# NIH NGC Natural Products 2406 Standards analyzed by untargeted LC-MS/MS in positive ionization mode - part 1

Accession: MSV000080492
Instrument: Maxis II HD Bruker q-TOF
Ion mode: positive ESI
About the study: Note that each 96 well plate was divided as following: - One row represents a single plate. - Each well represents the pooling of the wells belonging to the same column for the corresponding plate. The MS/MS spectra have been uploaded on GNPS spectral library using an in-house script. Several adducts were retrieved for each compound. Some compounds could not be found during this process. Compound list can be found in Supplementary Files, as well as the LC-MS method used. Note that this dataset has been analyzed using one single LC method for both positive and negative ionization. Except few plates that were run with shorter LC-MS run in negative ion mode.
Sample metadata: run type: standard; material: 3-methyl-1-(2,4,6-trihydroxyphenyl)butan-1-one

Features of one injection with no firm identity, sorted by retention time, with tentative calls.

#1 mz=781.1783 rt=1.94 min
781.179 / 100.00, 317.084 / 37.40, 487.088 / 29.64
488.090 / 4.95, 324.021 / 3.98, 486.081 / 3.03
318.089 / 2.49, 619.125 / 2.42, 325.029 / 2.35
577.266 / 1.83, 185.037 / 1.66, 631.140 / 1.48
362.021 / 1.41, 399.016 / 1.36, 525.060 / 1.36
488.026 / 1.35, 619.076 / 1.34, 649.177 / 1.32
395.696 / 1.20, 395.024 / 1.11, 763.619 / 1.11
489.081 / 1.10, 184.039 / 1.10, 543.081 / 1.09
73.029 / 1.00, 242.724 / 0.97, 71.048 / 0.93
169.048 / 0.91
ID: Likely O=c1c(OC2OC(CO)C(O)C(OC3OC(CO)C(O)C(O)C3OC3OCC(O)C(O)C3O)C2O)c(-c2ccc(O)c(O)c2)oc2cc(O)cc(O)c12 or a close isomer (C32H38O21, [M+Na]+). Class: Flavonoids. (p = 0.86).
Fragment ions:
  619.125 C26H28NaO16+
  781.179 C32H38NaO21+ precursor
Ranked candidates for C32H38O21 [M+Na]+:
  49% O=c1c(OC2OC(CO)C(O)C(OC3OC(CO)C(O)C(O)C3OC3OCC(O)C(O)C3O)C2O)c(-c2ccc(O)c(O)c2)oc2cc(O)cc(O)c12
  20% O=c1c(OC2OC(CO)C(O)C(O)C2OC2OCC(O)C(O)C2O)c(-c2ccc(O)c(O)c2)oc2cc(OC3OC(CO)C(O)C(O)C3O)cc(O)c12
  8% O=c1c(OC2OC(CO)C(O)C(O)C2OC2OCC(O)C(O)C2O)c(-c2ccc(O)c(OC3OC(CO)C(O)C(O)C3O)c2)oc2cc(O)cc(O)c12
  23% something else

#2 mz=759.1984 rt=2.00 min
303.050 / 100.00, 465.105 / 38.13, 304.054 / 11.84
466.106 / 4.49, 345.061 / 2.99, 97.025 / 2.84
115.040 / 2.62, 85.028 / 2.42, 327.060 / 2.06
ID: Tentatively O=c1c(OC2OC(CO)C(O)C(O)C2OC2OCC(O)C(O)C2O)c(-c2ccc(O)c(O)c2)oc2cc(OC3OC(CO)C(O)C(O)C3O)cc(O)c12 or a related isomer (C32H38O21, [M+H]+). Class: Flavonoids. (p = 0.53).
Fragment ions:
  303.050 C15H11O7+
Ranked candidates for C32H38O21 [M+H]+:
  7% O=c1c(OC2OC(CO)C(O)C(O)C2OC2OCC(O)C(OC3OC(CO)C(O)C(O)C3O)C2O)c(-c2ccc(O)c(O)c2)oc2cc(O)cc(O)c12
  4% O=c1c(OC2OC(CO)C(O)C(O)C2OC2OCC(O)C(O)C2O)c(-c2ccc(O)c(O)c2)oc2cc(OC3OC(CO)C(O)C(O)C3O)cc(O)c12
  89% something else

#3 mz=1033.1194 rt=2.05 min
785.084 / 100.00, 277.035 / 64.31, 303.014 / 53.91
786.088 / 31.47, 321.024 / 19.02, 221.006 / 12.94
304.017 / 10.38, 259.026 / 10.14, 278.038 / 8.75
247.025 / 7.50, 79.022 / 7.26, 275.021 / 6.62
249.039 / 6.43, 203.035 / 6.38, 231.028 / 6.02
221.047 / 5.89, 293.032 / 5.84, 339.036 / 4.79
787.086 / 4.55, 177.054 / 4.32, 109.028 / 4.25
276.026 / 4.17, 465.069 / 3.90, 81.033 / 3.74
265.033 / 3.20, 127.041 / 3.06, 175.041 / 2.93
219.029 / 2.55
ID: Ion formula probably C46H33O28+. (p = 0.52).
Fragment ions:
  109.028 C6H5O2+
  177.054 C10H9O3+
  203.035 C11H7O4+
  221.047 C11H9O5+
  231.028 C12H7O5+
  247.025 C12H7O6+
  249.039 C12H9O6+
  259.026 C13H7O6+
  275.021 C13H7O7+
  277.035 C13H9O7+
  321.024 C14H9O9+
  339.036 C14H11O10+
